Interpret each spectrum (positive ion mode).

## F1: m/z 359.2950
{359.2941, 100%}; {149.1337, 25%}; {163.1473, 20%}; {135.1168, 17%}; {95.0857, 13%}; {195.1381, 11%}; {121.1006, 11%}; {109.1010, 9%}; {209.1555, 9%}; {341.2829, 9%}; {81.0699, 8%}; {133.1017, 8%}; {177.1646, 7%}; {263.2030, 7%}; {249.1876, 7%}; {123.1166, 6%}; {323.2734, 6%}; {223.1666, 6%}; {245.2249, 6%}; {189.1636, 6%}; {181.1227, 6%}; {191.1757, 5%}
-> [M+H-H2O]+ of C24H40O3; best candidate, uncertain: Lithocholic acid, CC(CCC(=O)O)C1CCC2C3CCC4CC(O)CCC4(C)C3CCC12C. Class: Steroids and steroid derivatives. Confidence 0.58. Elutes at 6.3 min.
Assigned peaks: 81.0699 = C6H9+; 95.0857 = C7H11+; 109.1010 = C8H13+; 121.1006 = C9H13+; 123.1166 = C9H15+; 133.1017 = C10H13+; 135.1168 = C10H15+; 149.1337 = C11H17+; 177.1646 = C13H21+; 181.1227 = C11H17O2+; 189.1636 = C14H21+; 195.1381 = C12H19O2+; 323.2734 = C24H35+ (loss of 2 H2O); 341.2829 = C24H37O+ (loss of H2O); 359.2941 = C24H39O2+ (precursor)
Structure candidates for C24H40O3 [M+H-H2O]+, most likely first: Lithocholic acid, CC(CCC(=O)O)C1CCC2C3CCC4CC(O)CCC4(C)C3CCC12C, p=0.58; CC(CCC(=O)O)C1CCC2C3CCC4CCCC(O)C4(C)C3CCC12C, p=0.04; 7alpha-Hydroxy-5beta-cholan-24-oic Acid, CC(CCC(=O)O)C1CCC2C3C(O)CC4CCCCC4(C)C3CCC12C, p=0.03; other, p=0.35

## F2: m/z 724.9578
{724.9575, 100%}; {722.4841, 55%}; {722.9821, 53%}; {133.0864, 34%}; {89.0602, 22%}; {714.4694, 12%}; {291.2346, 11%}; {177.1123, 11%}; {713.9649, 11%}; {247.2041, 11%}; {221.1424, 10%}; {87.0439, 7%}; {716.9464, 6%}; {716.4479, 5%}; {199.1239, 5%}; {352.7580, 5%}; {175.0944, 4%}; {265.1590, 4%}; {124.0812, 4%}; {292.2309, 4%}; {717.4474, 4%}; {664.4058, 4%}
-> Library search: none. No confident formula. By mass alone: 133.0864 C6H13O3+, 89.0602 C4H9O2+, 87.0439 C4H7O2+. Commonly read as 133.0864 (polyethylene glycol unit), 89.0602 (polyethylene glycol unit), though other structures fit. Elutes at 6.3 min.

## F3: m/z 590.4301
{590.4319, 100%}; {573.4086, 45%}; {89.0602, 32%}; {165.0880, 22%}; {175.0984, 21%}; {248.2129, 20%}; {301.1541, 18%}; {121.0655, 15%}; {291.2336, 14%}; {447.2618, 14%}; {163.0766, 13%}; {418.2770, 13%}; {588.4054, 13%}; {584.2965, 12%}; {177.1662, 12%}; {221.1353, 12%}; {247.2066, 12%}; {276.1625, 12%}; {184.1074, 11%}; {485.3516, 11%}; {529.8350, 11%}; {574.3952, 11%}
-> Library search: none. No confident formula. By mass alone: 121.0655 C8H9O+, 89.0602 C4H9O2+. Commonly read as 89.0602 (polyethylene glycol unit), though other structures fit. Elutes at 6.4 min.

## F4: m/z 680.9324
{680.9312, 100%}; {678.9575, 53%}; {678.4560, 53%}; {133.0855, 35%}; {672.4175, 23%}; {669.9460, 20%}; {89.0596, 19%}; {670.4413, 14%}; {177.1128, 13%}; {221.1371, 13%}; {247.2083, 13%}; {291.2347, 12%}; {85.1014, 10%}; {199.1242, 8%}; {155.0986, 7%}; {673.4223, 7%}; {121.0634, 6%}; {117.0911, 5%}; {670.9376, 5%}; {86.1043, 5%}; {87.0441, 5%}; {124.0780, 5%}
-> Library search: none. No confident formula. By mass alone: 89.0596 C4H9O2+, 87.0441 C4H7O2+, 85.1014 C6H13+. Commonly read as 89.0596 (polyethylene glycol unit), though other structures fit. Elutes at 6.3 min.

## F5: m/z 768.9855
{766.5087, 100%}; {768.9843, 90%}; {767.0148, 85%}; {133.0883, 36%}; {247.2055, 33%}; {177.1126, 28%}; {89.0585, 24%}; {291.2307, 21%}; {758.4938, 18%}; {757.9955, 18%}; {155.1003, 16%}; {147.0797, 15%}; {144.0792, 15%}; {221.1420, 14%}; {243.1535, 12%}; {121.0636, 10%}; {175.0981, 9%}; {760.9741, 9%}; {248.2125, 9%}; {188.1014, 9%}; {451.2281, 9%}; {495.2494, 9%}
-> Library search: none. No confident formula. Elutes at 6.3 min.

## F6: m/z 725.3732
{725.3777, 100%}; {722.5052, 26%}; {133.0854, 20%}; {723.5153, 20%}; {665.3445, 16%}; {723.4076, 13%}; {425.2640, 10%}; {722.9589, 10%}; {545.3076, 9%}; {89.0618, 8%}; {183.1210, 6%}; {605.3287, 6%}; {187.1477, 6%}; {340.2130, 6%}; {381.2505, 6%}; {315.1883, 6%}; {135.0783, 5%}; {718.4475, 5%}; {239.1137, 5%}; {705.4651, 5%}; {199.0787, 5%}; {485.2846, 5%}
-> Best ion formula, uncertain: C35H58NaO14+. This scan alone may not settle the call. Elutes at 6.5 min.

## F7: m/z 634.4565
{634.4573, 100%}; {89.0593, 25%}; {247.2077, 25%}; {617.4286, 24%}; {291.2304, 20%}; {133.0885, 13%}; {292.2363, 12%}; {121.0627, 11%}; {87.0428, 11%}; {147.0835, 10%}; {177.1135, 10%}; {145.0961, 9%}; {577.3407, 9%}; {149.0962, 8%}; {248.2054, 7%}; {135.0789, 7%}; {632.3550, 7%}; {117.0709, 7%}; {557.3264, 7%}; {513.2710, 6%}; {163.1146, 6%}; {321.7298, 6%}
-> The ion is C33H64NO10+. This scan alone may not settle the call. Elutes at 6.5 min.

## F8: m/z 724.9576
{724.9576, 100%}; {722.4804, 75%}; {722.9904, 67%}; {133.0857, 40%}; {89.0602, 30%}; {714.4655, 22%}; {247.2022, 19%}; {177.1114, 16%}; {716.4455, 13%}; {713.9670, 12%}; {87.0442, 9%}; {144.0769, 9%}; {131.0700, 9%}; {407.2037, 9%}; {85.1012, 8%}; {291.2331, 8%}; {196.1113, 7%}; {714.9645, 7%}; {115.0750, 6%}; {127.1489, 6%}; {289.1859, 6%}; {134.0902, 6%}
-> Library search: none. No confident formula. By mass alone: 144.0769 C5H10N3O2+, 127.1489 C9H19+, 89.0602 C4H9O2+, 87.0442 C4H7O2+, 85.1012 C6H13+. Commonly read as 89.0602 (polyethylene glycol unit), though other structures fit. Elutes at 6.3 min.

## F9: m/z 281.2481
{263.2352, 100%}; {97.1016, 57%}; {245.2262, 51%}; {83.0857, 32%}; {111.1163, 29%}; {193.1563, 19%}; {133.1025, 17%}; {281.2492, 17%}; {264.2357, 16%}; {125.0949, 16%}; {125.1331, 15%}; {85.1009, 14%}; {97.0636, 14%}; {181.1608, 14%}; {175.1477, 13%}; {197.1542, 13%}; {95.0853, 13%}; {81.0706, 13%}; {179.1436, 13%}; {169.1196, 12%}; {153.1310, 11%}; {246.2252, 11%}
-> C18H33O2+; most likely C18H32O2 as [M+H]+. No structure assigned. Elutes at 6.2 min.

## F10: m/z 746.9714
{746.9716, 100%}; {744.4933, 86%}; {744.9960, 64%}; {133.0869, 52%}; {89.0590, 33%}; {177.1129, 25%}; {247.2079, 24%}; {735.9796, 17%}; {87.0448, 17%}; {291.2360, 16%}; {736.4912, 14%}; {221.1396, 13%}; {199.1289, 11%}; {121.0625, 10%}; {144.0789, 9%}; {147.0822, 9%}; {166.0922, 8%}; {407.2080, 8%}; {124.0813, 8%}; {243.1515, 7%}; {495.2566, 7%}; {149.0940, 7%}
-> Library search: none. No confident formula. By mass alone: 133.0869 C6H13O3+, 89.0590 C4H9O2+, 87.0448 C4H7O2+. Commonly read as 133.0869 (polyethylene glycol unit), 89.0590 (polyethylene glycol unit), though other structures fit. Elutes at 6.3 min.

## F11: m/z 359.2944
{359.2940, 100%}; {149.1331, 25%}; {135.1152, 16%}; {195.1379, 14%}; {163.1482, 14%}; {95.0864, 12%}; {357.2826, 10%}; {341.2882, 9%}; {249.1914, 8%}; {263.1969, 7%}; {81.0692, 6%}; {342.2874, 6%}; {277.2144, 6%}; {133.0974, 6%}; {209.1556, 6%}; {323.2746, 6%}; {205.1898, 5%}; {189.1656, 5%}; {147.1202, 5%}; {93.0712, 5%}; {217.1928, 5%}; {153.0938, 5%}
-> The ion is C24H39O2+. This scan alone may not settle the call. Elutes at 6.3 min.

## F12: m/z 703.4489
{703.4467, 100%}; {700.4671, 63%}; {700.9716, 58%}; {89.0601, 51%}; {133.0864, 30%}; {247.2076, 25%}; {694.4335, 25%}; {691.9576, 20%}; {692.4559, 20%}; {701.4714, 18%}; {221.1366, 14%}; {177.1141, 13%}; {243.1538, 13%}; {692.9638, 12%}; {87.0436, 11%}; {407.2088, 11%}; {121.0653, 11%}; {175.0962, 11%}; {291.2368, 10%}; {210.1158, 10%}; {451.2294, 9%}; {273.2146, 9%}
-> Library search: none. No confident formula. By mass alone: 133.0864 C6H13O3+, 121.0653 C8H9O+, 89.0601 C4H9O2+, 87.0436 C4H7O2+. Commonly read as 133.0864 (polyethylene glycol unit), 89.0601 (polyethylene glycol unit), though other structures fit. Elutes at 6.3 min.

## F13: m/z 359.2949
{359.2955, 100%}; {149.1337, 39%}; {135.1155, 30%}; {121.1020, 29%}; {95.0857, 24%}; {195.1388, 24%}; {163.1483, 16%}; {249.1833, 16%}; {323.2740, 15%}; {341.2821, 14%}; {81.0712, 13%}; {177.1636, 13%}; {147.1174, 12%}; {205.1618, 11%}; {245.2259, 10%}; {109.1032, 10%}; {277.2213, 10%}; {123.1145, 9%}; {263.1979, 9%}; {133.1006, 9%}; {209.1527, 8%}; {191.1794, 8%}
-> [M+H-H2O]+ of C24H40O3; best candidate, uncertain: Lithocholic acid, CC(CCC(=O)O)C1CCC2C3CCC4CC(O)CCC4(C)C3CCC12C. Elutes at 6.4 min.

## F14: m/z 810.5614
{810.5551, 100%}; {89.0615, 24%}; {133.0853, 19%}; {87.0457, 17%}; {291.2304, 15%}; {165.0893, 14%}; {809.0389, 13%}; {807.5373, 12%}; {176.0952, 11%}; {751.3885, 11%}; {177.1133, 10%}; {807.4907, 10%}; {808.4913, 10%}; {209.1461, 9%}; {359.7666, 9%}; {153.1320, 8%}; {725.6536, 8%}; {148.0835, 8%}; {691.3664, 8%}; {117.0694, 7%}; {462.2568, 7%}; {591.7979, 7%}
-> Best ion formula, uncertain: C41H80NO14+. This scan alone may not settle the call. Elutes at 6.4 min.

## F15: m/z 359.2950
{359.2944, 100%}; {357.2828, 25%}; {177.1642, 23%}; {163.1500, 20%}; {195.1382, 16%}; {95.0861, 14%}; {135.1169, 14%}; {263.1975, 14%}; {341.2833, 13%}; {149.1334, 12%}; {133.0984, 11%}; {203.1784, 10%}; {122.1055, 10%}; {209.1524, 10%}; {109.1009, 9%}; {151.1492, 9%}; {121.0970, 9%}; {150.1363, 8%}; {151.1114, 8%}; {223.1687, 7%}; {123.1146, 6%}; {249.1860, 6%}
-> The ion is C24H39O2+. Elutes at 6.2 min.

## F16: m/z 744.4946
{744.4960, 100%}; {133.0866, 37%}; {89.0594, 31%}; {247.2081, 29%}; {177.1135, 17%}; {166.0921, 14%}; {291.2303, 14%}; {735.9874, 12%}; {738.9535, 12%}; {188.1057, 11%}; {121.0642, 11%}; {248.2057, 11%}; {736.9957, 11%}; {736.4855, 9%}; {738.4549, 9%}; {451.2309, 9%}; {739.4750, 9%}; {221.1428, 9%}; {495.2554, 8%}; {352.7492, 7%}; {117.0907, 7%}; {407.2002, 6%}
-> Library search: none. No confident formula. By mass alone: 133.0866 C6H13O3+, 89.0594 C4H9O2+. Commonly read as 133.0866 (polyethylene glycol unit), 89.0594 (polyethylene glycol unit), though other structures fit. Elutes at 6.3 min.

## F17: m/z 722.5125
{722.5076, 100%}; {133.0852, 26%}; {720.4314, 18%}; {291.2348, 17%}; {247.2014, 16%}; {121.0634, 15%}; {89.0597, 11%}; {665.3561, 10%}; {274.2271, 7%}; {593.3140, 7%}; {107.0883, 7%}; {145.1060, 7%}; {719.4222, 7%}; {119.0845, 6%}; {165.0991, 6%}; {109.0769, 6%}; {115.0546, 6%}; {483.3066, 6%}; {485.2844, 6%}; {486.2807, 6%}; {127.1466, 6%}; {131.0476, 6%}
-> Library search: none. No confident formula. By mass alone: 115.0546 C9H7+, 109.0769 C6H9N2+, 89.0597 C4H9O2+. Commonly read as 89.0597 (polyethylene glycol unit), though other structures fit. Elutes at 6.4 min.

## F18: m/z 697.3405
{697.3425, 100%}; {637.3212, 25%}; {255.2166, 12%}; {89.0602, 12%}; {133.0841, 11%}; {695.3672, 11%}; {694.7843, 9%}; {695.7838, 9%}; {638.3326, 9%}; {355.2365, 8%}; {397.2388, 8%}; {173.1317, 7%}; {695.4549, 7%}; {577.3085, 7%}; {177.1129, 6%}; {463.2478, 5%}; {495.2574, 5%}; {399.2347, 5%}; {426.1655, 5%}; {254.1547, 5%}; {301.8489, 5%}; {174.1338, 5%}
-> Best ion formula, uncertain: C33H54NaO14+. This scan alone may not settle the call. Elutes at 6.2 min.

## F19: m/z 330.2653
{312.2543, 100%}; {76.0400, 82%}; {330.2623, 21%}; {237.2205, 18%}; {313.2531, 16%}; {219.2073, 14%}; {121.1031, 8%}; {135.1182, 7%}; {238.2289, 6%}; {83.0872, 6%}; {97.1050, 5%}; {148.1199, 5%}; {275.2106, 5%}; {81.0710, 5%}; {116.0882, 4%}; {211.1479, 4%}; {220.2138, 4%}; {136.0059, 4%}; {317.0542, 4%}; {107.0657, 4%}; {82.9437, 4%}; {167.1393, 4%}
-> [M+H]+ of C18H35NO4; a weak lead is 3-hydroxyhexadecanoyl glycine, CCCCCCCCCCCCCC(O)CC(=O)NCC(=O)O or something close to it. This scan alone may not settle the call. Confidence 0.56. Elutes at 6.2 min.
Assigned peaks: 76.0400 = C2H6NO2+; 237.2205 = C16H29O+ (loss of C2H7NO3); 312.2543 = C18H34NO3+ (loss of H2O); 330.2623 = C18H36NO4+ (precursor)
Structure candidates for C18H35NO4 [M+H]+, most likely first: 3-hydroxyhexadecanoyl glycine, CCCCCCCCCCCCCC(O)CC(=O)NCC(=O)O, p=0.20; other, p=0.80

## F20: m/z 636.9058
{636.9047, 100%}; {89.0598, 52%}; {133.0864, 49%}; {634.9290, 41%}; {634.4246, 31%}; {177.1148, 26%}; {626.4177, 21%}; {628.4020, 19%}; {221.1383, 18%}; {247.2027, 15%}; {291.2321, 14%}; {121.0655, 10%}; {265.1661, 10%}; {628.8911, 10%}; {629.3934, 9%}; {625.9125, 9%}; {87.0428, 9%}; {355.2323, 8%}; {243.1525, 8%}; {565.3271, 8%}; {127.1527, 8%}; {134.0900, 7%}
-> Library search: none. No confident formula. By mass alone: 133.0864 C6H13O3+, 121.0655 C8H9O+, 89.0598 C4H9O2+. Commonly read as 133.0864 (polyethylene glycol unit), 89.0598 (polyethylene glycol unit), though other structures fit. Elutes at 6.3 min.

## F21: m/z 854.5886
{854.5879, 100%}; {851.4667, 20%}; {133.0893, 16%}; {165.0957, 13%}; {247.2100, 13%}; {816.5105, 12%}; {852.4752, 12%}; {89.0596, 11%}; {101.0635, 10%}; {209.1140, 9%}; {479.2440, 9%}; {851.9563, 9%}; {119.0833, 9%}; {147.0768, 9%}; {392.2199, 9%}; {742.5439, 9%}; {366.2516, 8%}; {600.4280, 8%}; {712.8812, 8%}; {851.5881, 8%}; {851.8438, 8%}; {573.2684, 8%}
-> Best ion formula, uncertain: C43H84NO15+. This scan alone may not settle the call. Elutes at 6.4 min.

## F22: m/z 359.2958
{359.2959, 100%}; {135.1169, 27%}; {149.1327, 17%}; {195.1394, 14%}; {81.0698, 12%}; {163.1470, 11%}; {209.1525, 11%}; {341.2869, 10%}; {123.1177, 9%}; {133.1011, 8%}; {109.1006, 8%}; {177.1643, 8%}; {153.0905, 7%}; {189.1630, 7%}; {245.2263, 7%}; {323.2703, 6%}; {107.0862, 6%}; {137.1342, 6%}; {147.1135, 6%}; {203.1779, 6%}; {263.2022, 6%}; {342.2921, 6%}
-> [M+H-H2O]+ of C24H40O3; best candidate, uncertain: Lithocholic acid, CC(CCC(=O)O)C1CCC2C3CCC4CC(O)CCC4(C)C3CCC12C. Class: Steroids and steroid derivatives. Confidence 0.51. Elutes at 6.3 min.
Assigned peaks: 81.0698 = C6H9+; 107.0862 = C8H11+; 109.1006 = C8H13+; 123.1177 = C9H15+; 133.1011 = C10H13+; 135.1169 = C10H15+; 149.1327 = C11H17+; 153.0905 = C9H13O2+; 177.1643 = C13H21+; 189.1630 = C14H21+; 245.2263 = C18H29+; 263.2022 = C17H27O2+ (loss of C7H12); 342.2921 = C24H38O+•; 359.2959 = C24H39O2+ (precursor)
Structure candidates for C24H40O3 [M+H-H2O]+, most likely first: Lithocholic acid, CC(CCC(=O)O)C1CCC2C3CCC4CC(O)CCC4(C)C3CCC12C, p=0.51; CC(CCC(=O)O)C1CCC2C3CCC4(O)CCCCC4(C)C3CCC12C, p=0.04; CC(CCC(=O)O)C1CCC2C3CCC4CCCC(O)C4(C)C3CCC12C, p=0.04; other, p=0.41

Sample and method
Organism: Homo sapiens
Acquired on: maXis impact HD
Study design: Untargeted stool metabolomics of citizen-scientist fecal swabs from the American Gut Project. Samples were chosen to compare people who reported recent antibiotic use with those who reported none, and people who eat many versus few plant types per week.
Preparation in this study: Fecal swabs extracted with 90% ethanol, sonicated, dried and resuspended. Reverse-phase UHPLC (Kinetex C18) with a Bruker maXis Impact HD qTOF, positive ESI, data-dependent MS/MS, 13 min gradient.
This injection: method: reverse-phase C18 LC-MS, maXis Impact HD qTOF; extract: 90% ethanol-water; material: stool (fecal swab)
Project: American Gut Phase 1 - Metabolomics
